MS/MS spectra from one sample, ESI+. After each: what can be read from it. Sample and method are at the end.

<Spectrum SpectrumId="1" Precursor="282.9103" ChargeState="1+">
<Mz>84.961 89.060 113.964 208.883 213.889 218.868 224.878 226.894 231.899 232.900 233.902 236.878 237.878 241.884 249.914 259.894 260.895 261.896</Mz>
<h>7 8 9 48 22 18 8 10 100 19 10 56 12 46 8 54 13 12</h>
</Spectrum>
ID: Reads as inorganic or metal-containing ion. tR 473 s.

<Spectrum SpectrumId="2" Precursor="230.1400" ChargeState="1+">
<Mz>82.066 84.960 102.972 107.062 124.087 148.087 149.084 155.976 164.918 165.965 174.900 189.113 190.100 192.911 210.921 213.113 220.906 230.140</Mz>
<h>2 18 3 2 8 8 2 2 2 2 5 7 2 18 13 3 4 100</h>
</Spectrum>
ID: Best ion formula, uncertain: C12H16N5+. tR 473 s.

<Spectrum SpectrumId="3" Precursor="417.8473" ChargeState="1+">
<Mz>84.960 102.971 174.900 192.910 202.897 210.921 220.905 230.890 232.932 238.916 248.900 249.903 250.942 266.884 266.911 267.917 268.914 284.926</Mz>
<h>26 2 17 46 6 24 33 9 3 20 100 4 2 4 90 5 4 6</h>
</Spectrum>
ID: Reads as inorganic or metal-containing ion. tR 474 s.

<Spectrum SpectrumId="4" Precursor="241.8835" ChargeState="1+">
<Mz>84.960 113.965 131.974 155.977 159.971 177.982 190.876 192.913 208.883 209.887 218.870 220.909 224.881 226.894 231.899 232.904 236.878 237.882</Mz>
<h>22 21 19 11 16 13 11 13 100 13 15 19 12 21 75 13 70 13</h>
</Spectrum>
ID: Reads as inorganic or metal-containing ion. tR 474 s.

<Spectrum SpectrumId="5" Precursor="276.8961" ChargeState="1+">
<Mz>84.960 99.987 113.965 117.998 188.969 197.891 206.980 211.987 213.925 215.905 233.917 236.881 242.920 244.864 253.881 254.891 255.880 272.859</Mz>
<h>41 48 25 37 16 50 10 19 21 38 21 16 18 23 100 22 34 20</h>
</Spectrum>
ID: Reads as inorganic or metal-containing ion. tR 474 s.

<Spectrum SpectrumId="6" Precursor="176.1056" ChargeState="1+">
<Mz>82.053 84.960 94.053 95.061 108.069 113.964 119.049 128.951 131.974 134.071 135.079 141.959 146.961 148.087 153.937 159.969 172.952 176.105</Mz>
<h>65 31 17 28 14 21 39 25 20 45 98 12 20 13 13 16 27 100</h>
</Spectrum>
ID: By mass alone: 148.087 C8H10N3+, 134.071 C7H8N3+. tR 474 s.

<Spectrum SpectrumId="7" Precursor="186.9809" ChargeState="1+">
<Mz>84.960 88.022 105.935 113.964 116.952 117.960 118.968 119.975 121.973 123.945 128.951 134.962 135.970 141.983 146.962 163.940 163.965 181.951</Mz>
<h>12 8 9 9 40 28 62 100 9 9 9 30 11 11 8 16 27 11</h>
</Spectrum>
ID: Reads as inorganic or metal-containing ion. tR 474 s.

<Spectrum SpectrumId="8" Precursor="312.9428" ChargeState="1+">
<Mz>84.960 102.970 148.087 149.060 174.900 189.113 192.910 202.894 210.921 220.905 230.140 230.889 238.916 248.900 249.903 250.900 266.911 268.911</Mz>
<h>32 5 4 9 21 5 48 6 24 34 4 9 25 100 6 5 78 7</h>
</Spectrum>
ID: Reads as inorganic or metal-containing ion. tR 475 s.

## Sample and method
Organism or sample type: Homo sapiens
Acquired on: Q Exactive
Preparation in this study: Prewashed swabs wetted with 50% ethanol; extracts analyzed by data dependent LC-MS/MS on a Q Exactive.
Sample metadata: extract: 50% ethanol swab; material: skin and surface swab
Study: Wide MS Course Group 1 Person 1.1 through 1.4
